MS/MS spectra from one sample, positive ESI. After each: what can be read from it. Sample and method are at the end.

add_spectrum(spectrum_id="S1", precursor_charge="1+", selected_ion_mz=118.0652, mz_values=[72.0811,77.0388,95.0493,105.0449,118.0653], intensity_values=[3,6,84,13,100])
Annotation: Best ion formula, uncertain: C8H8N+. Eluted at 639 s.

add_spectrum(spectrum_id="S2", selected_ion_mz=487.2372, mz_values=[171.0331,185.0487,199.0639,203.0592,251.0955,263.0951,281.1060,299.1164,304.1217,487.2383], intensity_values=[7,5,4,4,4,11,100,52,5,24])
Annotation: Formula candidates: C25H35N4O4S+ (97% of fragment height). Eluted at 639 s.

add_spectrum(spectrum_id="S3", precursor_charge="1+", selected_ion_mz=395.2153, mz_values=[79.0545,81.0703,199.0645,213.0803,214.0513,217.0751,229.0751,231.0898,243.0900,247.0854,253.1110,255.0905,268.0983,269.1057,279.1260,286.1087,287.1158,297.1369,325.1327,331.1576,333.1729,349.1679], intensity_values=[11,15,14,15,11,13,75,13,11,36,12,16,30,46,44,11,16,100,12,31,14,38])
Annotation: Fragments with one fitting formula: 81.0703 C6H9+, 79.0545 C6H7+. Eluted at 642 s.

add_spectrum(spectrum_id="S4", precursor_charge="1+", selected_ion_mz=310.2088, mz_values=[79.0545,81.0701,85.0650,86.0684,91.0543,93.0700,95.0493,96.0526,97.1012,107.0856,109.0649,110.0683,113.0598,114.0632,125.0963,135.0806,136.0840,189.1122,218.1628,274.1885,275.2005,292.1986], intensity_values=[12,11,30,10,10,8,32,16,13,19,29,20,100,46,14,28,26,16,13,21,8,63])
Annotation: Precursor loses H2O to 292.1986, 2 H2O to 274.1885. Best ion formula, uncertain: C18H29O4+. What was isolated is the M+1 isotope of that ion. Eluted at 643 s.

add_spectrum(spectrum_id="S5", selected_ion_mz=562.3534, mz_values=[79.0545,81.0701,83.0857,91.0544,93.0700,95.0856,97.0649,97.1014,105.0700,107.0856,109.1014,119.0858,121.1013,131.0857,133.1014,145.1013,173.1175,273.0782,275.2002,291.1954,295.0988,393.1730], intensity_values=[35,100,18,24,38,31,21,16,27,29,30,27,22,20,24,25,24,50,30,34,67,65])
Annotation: Fragments with one fitting formula: 119.0858 C9H11+, 109.1014 C8H13+, 107.0856 C8H11+, 105.0700 C8H9+, 95.0856 C7H11+, 93.0700 C7H9+, 81.0701 C6H9+, 79.0545 C6H7+. Formula candidates: C35H48NO5+ (93% of fragment height). Eluted at 650 s.

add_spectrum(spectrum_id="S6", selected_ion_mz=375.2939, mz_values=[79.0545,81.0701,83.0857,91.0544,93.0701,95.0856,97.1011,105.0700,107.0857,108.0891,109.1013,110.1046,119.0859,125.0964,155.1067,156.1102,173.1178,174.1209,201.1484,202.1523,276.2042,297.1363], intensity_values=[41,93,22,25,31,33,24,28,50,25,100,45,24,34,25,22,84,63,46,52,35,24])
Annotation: Ion C20H40NO5+, likely [M+NH4]+ of C20H36O5; structure open. What was isolated is the M+1 isotope of that ion. Eluted at 650 s.

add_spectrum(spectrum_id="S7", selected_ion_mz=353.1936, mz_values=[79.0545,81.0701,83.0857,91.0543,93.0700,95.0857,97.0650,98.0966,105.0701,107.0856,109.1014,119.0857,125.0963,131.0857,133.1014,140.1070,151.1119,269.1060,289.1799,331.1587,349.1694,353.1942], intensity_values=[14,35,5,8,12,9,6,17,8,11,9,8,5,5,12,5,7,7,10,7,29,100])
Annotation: Best ion formula, uncertain: C17H30NaO6+. Another ion of the same compound would help confirm this. Eluted at 657 s.

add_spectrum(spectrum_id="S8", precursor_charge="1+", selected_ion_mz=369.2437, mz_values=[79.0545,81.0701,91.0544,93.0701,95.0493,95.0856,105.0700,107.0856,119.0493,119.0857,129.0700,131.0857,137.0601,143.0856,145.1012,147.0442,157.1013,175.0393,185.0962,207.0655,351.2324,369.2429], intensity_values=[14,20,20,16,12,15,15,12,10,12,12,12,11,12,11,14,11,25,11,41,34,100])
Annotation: Precursor loses H2O to 351.2324. Best ion formula, uncertain: C24H33O3+. A better scan would help confirm this. Eluted at 661 s.

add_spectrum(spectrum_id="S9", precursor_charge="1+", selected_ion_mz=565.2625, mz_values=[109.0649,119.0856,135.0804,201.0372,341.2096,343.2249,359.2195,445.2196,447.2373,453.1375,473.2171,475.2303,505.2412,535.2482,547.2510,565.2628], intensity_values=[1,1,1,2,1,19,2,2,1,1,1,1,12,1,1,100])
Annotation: Precursor loses C2H4O2 to 505.2412. Ion C27H42NaO11+, likely [M+Na]+ of C27H42O11; structure open. Eluted at 674 s.

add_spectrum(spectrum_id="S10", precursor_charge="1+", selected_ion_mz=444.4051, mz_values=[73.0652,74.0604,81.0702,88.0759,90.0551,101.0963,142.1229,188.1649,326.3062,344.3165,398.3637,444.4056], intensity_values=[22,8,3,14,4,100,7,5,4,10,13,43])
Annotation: Precursor loses C2H6O to 398.3637. Best ion formula, uncertain: C26H54NO4+. Eluted at 686 s.

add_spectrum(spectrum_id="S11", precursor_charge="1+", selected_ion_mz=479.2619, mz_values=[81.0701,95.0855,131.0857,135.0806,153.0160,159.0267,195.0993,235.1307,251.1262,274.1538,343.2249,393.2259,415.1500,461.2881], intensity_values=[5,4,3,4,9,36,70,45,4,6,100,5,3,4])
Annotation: Best ion formula, uncertain: C24H40NaO8+. Eluted at 698 s.

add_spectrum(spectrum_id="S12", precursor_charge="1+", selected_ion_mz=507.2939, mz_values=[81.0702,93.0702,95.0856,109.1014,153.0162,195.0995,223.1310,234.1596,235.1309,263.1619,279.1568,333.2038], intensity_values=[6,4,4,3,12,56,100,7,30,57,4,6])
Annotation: Fragments with one fitting formula: 81.0702 C6H9+. Formula candidates: C26H44NaO8+ (97% of fragment height). Eluted at 764 s.

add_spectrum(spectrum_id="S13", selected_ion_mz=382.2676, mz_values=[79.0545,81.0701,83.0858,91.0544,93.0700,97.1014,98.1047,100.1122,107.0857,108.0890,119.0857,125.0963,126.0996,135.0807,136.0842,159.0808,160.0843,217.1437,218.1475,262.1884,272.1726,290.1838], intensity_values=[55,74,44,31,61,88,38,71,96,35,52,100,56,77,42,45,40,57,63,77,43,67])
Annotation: Fragments with one fitting formula: 135.0807 C9H11O+, 125.0963 C8H13O+, 107.0857 C8H11+, 100.1122 C6H14N+, 97.1014 C7H13+, 93.0700 C7H9+, 81.0701 C6H9+, 79.0545 C6H7+. Eluted at 773 s.

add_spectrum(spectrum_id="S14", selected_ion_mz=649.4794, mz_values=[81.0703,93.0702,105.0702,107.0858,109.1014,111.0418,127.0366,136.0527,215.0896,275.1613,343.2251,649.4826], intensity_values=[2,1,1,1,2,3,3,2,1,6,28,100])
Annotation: Best ion formula, uncertain: C40H66NaO5+. Eluted at 793 s.

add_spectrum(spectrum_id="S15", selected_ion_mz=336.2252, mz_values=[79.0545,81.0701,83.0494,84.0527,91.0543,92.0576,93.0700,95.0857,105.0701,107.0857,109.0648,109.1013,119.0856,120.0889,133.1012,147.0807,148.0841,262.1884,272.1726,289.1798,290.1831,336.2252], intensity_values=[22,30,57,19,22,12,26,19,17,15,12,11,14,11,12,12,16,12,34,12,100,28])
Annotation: Precursor loses C2H6O to 290.1831. Best ion formula, uncertain: C20H31O4+. What was isolated is the M+1 isotope of that ion. Eluted at 796 s.

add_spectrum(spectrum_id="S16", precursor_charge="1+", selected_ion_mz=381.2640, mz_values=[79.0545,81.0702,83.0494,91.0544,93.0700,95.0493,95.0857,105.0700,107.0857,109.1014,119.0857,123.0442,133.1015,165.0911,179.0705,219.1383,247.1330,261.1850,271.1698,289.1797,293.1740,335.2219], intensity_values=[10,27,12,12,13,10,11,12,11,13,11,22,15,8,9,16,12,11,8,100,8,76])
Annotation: Precursor loses C2H6O to 335.2219. Ion formula C22H37O5+; adduct and structure open. Eluted at 810 s.

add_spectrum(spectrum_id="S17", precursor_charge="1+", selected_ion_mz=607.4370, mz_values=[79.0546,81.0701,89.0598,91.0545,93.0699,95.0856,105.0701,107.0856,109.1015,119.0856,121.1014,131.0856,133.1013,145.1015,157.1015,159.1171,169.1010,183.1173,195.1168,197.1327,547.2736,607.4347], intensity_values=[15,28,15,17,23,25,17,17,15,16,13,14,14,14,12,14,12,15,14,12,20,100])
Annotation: Best ion formula, uncertain: C39H59O5+. Eluted at 813 s.

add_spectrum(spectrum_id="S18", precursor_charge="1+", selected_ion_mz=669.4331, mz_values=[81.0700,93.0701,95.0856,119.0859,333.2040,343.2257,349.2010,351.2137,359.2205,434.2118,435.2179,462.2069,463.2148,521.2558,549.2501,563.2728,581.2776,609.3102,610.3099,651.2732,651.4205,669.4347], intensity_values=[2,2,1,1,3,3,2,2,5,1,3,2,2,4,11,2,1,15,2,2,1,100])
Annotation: Fragments with one fitting formula: 119.0859 C9H11+, 95.0856 C7H11+, 93.0701 C7H9+, 81.0700 C6H9+. Eluted at 833 s.

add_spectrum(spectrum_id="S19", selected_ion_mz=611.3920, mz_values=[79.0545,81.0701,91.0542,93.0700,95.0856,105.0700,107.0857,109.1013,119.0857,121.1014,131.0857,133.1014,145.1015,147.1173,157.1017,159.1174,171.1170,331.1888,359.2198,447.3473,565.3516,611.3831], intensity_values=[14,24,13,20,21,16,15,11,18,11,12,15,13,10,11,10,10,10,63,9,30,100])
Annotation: Precursor loses C2H6O to 565.3516. Fragments with one fitting formula: 133.1014 C10H13+, 119.0857 C9H11+, 107.0857 C8H11+, 105.0700 C8H9+, 95.0856 C7H11+, 93.0700 C7H9+, 81.0701 C6H9+, 79.0545 C6H7+. Formula candidates: C30H60O10P+ (100% of fragment height); C32H55N2O9+ (96% of fragment height); C35H56NaO7+ (100% of fragment height). Eluted at 835 s.

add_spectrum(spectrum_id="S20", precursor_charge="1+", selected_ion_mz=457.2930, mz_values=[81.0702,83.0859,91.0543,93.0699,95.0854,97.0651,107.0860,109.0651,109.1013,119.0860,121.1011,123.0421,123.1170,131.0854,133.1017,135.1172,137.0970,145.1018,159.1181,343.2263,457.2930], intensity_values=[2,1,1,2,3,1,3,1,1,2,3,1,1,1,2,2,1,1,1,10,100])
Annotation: Fragments with one fitting formula: 135.1172 C10H15+, 133.1017 C10H13+, 119.0860 C9H11+, 109.1013 C8H13+, 107.0860 C8H11+, 95.0854 C7H11+, 93.0699 C7H9+, 81.0702 C6H9+. Formula candidates: C28H41O5+ (93% of fragment height). Eluted at 848 s.

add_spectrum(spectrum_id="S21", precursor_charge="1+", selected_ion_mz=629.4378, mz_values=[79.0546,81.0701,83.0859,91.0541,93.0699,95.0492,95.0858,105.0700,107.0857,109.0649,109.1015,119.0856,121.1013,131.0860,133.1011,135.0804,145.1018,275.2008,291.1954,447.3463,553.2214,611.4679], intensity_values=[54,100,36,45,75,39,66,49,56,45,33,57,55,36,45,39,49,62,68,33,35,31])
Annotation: Fragments with one fitting formula: 145.1018 C11H13+, 119.0856 C9H11+, 107.0857 C8H11+, 105.0700 C8H9+, 95.0858 C7H11+, 93.0699 C7H9+, 81.0701 C6H9+, 79.0546 C6H7+. Formula candidates: C33H61N2O9+ (96% of fragment height). Eluted at 855 s.

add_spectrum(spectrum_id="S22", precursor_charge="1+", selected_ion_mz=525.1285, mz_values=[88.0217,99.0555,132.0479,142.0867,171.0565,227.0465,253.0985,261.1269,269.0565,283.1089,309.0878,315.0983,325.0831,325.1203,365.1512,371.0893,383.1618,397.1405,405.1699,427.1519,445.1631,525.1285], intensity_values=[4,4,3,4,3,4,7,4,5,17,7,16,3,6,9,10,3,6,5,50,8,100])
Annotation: Precursor loses HPO3 to 445.1631, H3PO4 to 427.1519. Fragments with one fitting formula: 142.0867 C7H12NO2+, 99.0555 C4H7N2O+. Eluted at 934 s.

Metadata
Study organism: Solanum lycopersicum
Instrument: Q Exactive
This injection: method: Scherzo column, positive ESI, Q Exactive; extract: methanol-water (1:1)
Data set: Tomato Endophyte Positive Mode
Repository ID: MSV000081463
